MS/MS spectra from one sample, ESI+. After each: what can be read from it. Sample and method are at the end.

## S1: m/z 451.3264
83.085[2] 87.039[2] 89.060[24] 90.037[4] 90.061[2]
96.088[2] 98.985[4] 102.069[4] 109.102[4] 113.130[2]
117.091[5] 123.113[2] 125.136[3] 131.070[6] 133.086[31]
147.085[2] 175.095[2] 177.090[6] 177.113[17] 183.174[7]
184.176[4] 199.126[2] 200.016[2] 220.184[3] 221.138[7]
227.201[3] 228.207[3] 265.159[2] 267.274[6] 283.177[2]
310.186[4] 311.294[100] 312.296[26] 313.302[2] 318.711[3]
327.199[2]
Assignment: Low-mass fragments fit 89.060 C4H9O2+. Possible markers: 89.060 (polyethylene glycol unit). Formula candidates: C23H47O8+ 0.31. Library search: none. RT 7.9 min.

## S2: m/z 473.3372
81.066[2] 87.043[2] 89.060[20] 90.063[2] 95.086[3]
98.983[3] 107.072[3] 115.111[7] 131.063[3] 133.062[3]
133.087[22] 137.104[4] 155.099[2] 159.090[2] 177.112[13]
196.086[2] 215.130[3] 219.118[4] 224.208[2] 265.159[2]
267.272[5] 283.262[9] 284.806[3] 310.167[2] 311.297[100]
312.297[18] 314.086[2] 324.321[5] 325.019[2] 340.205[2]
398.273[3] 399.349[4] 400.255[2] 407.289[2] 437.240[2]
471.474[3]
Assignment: Ion formula probably C31H46NaO2+. A better scan would help confirm this. RT 7.9 min.

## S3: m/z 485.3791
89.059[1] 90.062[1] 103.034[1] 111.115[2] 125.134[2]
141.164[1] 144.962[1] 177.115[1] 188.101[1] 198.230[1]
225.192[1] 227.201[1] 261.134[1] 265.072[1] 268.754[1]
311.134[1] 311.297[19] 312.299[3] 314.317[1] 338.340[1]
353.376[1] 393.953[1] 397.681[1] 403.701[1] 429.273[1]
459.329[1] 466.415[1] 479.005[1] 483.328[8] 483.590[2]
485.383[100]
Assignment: Ion formula probably C26H54NaO6+. This ion alone may not settle the call. RT 8.0 min.

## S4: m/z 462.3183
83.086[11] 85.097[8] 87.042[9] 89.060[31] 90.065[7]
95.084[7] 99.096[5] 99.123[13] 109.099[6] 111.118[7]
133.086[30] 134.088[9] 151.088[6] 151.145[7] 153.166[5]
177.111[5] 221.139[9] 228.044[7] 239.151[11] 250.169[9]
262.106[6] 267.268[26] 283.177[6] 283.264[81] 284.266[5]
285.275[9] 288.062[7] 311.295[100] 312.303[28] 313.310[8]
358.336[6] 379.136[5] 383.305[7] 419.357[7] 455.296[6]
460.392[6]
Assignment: Ion formula probably C27H44NO5+. A better scan would help confirm this. (p = 0.75). RT 8.0 min.

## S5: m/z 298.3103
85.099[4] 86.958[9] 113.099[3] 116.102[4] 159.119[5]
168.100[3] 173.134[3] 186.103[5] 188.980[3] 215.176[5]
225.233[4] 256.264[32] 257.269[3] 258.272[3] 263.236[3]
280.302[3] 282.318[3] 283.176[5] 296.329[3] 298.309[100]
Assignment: Mass differences fit C3H6 to 256.264. Ion C19H40NO+, likely [M+H]+ of C19H39NO; structure open. RT 8.0 min.

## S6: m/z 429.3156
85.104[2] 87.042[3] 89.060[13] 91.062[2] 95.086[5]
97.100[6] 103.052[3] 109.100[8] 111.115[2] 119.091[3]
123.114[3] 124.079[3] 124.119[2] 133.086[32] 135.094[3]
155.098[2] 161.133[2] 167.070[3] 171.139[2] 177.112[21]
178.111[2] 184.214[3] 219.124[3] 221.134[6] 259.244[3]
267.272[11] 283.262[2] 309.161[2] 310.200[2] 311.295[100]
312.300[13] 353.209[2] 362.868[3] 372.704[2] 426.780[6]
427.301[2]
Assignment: Low-mass fragments fit 89.060 C4H9O2+. Formula: undetermined. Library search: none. RT 8.0 min.

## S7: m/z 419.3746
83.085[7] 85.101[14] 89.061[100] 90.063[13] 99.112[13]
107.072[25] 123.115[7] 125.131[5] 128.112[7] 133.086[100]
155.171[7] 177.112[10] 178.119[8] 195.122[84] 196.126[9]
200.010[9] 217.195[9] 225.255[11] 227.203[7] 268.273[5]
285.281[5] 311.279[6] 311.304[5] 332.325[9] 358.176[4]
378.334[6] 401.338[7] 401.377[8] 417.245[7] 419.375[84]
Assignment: The ion is C24H51O5+. A better scan would help confirm this. (p = 0.95). RT 8.0 min.

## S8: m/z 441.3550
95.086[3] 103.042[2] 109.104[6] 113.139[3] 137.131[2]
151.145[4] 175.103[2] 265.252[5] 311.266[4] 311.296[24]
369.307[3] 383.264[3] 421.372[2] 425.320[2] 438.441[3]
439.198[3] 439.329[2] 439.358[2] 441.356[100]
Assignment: Ion formula probably C26H49O5+. A better scan would help confirm this. RT 8.0 min.

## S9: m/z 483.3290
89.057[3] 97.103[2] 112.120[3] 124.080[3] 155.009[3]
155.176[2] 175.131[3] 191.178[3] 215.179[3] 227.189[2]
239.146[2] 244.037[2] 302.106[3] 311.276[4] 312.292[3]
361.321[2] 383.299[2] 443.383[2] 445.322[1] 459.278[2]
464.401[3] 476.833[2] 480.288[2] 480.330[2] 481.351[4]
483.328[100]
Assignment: Ion formula probably C25H48NaO7+. This ion alone may not settle the call. RT 8.0 min.

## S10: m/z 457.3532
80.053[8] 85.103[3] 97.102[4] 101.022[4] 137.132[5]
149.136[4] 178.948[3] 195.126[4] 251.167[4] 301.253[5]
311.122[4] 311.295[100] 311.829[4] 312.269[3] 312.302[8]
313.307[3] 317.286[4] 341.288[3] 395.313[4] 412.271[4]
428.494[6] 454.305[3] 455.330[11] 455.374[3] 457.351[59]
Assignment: Mass differences fit C6H10O4 to 311.295. Ion formula probably C26H49O6+. A better scan would help confirm this. (p = 0.85). RT 8.1 min.

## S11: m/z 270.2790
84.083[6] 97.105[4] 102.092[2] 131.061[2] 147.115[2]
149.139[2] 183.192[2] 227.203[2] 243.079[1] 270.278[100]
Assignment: Ion formula probably C17H36NO+. RT 8.2 min.

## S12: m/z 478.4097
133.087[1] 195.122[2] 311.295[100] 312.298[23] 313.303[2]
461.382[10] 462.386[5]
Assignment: Mass differences fit NH3 to 461.382. The ion is C26H56NO6+. Some main peaks are unassigned, so the spectrum may be mixed. RT 8.2 min.

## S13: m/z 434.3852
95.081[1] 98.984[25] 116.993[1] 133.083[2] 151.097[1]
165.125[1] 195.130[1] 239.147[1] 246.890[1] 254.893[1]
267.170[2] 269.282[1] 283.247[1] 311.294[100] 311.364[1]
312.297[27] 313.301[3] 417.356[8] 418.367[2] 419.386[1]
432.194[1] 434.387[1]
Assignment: The ion is C24H52NO5+. Some main peaks are unassigned, so the spectrum may be mixed. RT 8.2 min.

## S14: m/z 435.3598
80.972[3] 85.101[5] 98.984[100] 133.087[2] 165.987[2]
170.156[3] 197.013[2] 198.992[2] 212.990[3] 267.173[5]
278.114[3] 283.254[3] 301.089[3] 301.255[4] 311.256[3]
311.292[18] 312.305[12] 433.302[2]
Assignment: Tentatively Tris(2-ethylhexyl)phosphate, CCCCC(CC)COP(=O)(OCC(CC)CCCC)OCC(CC)CCCC or a related isomer (C24H51O4P, [M+H]+). Class: Organic phosphoric acids and derivatives. A better scan would help confirm this. (p = 0.52). RT 8.2 min.
Ranked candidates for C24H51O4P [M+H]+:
  Tris(2-ethylhexyl)phosphate, CCCCC(CC)COP(=O)(OCC(CC)CCCC)OCC(CC)CCCC: 0.27
  didodecyl hydrogen phosphate, CCCCCCCCCCCCOP(=O)(O)OCCCCCCCCCCCC: 0.12
  something else: 0.61

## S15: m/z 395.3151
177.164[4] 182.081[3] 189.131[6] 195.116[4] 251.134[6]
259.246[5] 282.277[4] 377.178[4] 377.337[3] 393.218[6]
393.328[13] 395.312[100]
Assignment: Ion formula probably C24H43O4+. A better scan would help confirm this. RT 8.2 min.

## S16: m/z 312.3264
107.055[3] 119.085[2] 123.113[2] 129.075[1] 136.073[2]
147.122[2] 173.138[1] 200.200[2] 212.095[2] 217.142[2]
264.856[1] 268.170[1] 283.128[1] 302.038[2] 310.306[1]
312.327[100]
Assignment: Ion formula probably C20H42NO+. A better scan would help confirm this. RT 8.3 min.

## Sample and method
Species: Homo sapiens
Acquired on: maXis impact HD
Method: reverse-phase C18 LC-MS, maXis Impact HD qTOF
Extract: 90% ethanol-water
Material: stool (fecal swab)
Title: American Gut Phase 1 - Metabolomics
